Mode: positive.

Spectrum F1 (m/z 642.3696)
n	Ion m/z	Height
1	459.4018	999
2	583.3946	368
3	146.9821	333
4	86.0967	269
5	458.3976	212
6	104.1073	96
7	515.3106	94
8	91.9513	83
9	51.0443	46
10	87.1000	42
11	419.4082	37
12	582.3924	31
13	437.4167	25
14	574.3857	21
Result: Fragments with one fitting formula: 104.1073 C5H14NO+, 86.0967 C5H12N+. Possible markers: 86.0967 (leucine or isoleucine immonium). The spectrum may be mixed. RT = 4.9 min CE 27.5.

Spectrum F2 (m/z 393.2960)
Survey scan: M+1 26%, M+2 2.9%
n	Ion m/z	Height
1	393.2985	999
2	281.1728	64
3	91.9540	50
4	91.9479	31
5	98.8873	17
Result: [M+Na]+ of C22H42O4; best candidate, uncertain: Di(2-ethylhexyl) adipate, CCCCC(CC)COC(=O)CCCCC(=O)OCC(CC)CCCC. RT = 5.0 min CE 27.5.

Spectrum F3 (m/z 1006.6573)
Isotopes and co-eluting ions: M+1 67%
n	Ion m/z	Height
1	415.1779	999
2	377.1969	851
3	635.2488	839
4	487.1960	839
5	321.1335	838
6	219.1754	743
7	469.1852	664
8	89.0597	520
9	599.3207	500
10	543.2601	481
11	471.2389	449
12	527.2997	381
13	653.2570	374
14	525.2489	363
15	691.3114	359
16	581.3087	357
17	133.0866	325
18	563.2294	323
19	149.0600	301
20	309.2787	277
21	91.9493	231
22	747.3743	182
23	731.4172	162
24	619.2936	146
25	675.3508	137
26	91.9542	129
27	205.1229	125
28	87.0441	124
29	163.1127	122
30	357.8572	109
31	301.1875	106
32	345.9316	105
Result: Fragments with one fitting formula: 89.0597 C4H9O2+, 87.0441 C4H7O2+. Possible markers: 89.0597 (polyethylene glycol unit). RT = 5.0 min CE 27.5.

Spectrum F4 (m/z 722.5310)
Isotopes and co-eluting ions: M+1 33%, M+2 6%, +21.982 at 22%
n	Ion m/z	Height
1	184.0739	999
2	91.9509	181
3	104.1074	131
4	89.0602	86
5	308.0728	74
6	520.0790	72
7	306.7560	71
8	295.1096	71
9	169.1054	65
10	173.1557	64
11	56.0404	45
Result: Fragments with one fitting formula: 173.1557 C10H21O2+, 104.1074 C5H14NO+, 89.0602 C4H9O2+. RT = 5.1 min CE 27.5.

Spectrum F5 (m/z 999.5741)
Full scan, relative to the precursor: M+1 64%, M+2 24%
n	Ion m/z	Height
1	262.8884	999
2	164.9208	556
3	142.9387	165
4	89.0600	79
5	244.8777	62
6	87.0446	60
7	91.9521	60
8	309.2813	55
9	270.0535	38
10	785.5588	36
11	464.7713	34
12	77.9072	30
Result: Fragments with one fitting formula: 89.0600 C4H9O2+, 87.0446 C4H7O2+. RT = 5.1 min CE 27.5.

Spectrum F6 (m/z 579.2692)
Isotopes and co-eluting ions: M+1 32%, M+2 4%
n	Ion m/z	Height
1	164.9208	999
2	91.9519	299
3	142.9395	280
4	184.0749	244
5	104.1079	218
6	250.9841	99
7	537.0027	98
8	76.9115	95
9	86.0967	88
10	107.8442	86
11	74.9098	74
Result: Fragments with one fitting formula: 104.1079 C5H14NO+, 86.0967 C5H12N+. Possible markers: 104.1079 (choline). RT = 5.1 min CE 27.5.

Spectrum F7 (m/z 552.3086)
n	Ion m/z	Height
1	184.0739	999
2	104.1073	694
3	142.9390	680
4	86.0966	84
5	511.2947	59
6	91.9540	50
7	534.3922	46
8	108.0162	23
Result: Fragments with one fitting formula: 104.1073 C5H14NO+, 86.0966 C5H12N+. Possible markers: 104.1073 (choline). The spectrum may be mixed. RT = 5.1 min CE 27.5.

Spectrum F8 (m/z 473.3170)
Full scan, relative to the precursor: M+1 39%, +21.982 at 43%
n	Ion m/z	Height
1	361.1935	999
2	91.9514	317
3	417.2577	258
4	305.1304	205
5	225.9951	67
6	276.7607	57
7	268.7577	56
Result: Tentative composition C29H46O3P+. Likely class: Benzene and substituted derivatives. RT = 5.1 min CE 27.5.
Annotated peaks: m/z 305.1304 C17H22O3P+ | m/z 361.1935 C21H30O3P+ | m/z 417.2577 C25H38O3P+ (loss of C4H8)
Candidates for C29H45O3P [M+H]+, with the chance of each: 30% CC(C)(C)c1ccc(OP(C)(=O)Oc2ccc(C(C)(C)C)cc2C(C)(C)C)c(C(C)(C)C)c1 | 11% bis(2,4-ditert-butylphenyl) methyl phosphite, COP(Oc1ccc(C(C)(C)C)cc1C(C)(C)C)Oc1ccc(C(C)(C)C)cc1C(C)(C)C | 4% Cc1cc(C(C)(C)C)c(OP(O)Oc2ccc(C(C)(C)C)cc2C(C)(C)C)c(C(C)(C)C)c1 | 3% Cc1cc(C(C)(C)C)cc(C(C)(C)C)c1OP(O)Oc1ccc(C(C)(C)C)cc1C(C)(C)C | 52% other

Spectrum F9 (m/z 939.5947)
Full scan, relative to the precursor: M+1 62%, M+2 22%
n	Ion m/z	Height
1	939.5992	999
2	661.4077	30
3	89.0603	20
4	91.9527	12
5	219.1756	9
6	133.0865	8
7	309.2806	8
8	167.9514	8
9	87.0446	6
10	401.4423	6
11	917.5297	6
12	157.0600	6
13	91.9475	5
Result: [M+Na]+ of C56H84O10; best candidate, uncertain: CC(C)(C)c1cc(CCC(=O)OCC(CO)(COC(=O)CCc2cc(C(C)(C)C)c(O)c(C(C)(C)C)c2)COC(=O)CCc2cc(C(C)(C)C)c(O)c(C(C)(C)C)c2)cc(C(C)(C)C)c1O. RT = 5.2 min CE 27.5.
Annotated peaks: m/z 87.0446 C4H7O2+ | m/z 219.1756 C15H23O+ | m/z 309.2806 C20H37O2+ | m/z 939.5992 C56H84NaO10+ precursor
Candidates for C56H84O10 [M+Na]+, with the chance of each: 64% CC(C)(C)c1cc(CCC(=O)OCC(CO)(COC(=O)CCc2cc(C(C)(C)C)c(O)c(C(C)(C)C)c2)COC(=O)CCc2cc(C(C)(C)C)c(O)c(C(C)(C)C)c2)cc(C(C)(C)C)c1O | 36% other

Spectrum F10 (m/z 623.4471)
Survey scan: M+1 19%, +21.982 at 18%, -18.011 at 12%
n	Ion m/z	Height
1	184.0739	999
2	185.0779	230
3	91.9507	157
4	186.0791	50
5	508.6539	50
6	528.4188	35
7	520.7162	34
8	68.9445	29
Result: Lipid PC 24:0 (C32H64NO8P, [M+H]+); chains and positions are not fixed. The selected precursor is its M+1 isotope peak. RT = 5.2 min CE 27.5.

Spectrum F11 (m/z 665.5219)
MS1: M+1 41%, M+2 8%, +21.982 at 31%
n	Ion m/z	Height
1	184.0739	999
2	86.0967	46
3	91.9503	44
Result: Likely the lipid SM 30:0;O3 (C35H73N2O7P, [M+H]+). RT = 5.2 min CE 27.5.
Annotated peaks: m/z 86.0967 C5H12N+ | m/z 184.0739 C5H15NO4P+

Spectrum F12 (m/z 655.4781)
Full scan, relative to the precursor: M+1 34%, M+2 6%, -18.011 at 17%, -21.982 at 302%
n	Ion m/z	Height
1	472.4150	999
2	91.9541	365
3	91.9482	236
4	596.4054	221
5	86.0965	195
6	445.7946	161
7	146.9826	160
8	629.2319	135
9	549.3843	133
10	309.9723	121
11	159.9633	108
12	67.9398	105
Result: Likely the lipid SM 29:1;O2 (C34H69N2O6P, [M+Na]+). RT = 5.3 min CE 27.5.
Annotated peaks: m/z 86.0965 C5H12N+ | m/z 146.9826 C2H5NaO4P+ | m/z 596.4054 C31H60NNaO6P+ (loss of C3H9N)

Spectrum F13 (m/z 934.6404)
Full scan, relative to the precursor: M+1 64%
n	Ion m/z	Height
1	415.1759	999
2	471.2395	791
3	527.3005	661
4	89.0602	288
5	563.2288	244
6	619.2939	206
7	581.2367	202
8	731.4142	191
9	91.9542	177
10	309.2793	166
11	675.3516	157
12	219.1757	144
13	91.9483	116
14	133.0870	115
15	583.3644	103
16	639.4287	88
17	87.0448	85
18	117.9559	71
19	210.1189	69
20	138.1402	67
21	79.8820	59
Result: [M+NH4]+ of C56H84O10; best candidate, uncertain: CC(C)(C)c1cc(CCC(=O)OCC(CO)(COC(=O)CCc2cc(C(C)(C)C)c(O)c(C(C)(C)C)c2)COC(=O)CCc2cc(C(C)(C)C)c(O)c(C(C)(C)C)c2)cc(C(C)(C)C)c1O. RT = 5.3 min CE 27.5.
Annotated peaks: m/z 87.0448 C4H7O2+ | m/z 219.1757 C15H23O+ | m/z 309.2793 C20H37O2+ | m/z 415.1759 C23H27O7+ | m/z 471.2395 C27H35O7+ | m/z 527.3005 C31H43O7+ | m/z 581.2367 C32H37O10+ | m/z 583.3644 C35H51O7+ | m/z 639.4287 C39H59O7+
Candidates for C56H84O10 [M+NH4]+, with the chance of each: 67% CC(C)(C)c1cc(CCC(=O)OCC(CO)(COC(=O)CCc2cc(C(C)(C)C)c(O)c(C(C)(C)C)c2)COC(=O)CCc2cc(C(C)(C)C)c(O)c(C(C)(C)C)c2)cc(C(C)(C)C)c1O | 33% other

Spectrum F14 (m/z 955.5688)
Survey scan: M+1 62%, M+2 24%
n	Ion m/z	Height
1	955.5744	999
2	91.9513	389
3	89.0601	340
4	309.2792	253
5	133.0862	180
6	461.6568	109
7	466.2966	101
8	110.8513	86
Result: Tentative composition C56H84KO10+. Another ion of the same compound would help confirm this. RT = 5.3 min CE 27.5.
Annotated peaks: m/z 309.2792 C20H37O2+ | m/z 955.5744 C56H84KO10+ precursor

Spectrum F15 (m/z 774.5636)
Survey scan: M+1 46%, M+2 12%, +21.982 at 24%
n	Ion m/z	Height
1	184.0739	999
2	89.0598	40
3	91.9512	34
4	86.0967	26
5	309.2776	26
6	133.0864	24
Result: Likely the lipid PC 34:2;O (C42H80NO9P, [M+H]+). RT = 5.3 min CE 27.5.
Annotated peaks: m/z 184.0739 C5H15NO4P+

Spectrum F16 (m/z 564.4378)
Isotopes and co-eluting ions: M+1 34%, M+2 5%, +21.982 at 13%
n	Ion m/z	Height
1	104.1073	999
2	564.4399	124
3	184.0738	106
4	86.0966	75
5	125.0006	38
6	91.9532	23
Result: C30H63NO6P+; most likely C30H62NO6P as [M+H]+. No structure assigned. Likely class: Glycerophospholipids. RT = 5.3 min CE 27.5.
Annotated peaks: m/z 86.0966 C5H12N+ | m/z 104.1073 C5H14NO+ | m/z 184.0738 C5H15NO4P+ | m/z 564.4399 C30H63NO6P+ precursor

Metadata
Organism or sample type: Mus musculus
Mass spectrometer: Thermo Q Exactive Orbitrap
Treatment: vehicle
Medium: linoleic acid-enriched diet
Material: blood plasma
Run details: sample source: Plasma; chromatography: Reversed phase; Thermo Acclaim C30 (150 x 2.1mm,3um); diet: LA
Study: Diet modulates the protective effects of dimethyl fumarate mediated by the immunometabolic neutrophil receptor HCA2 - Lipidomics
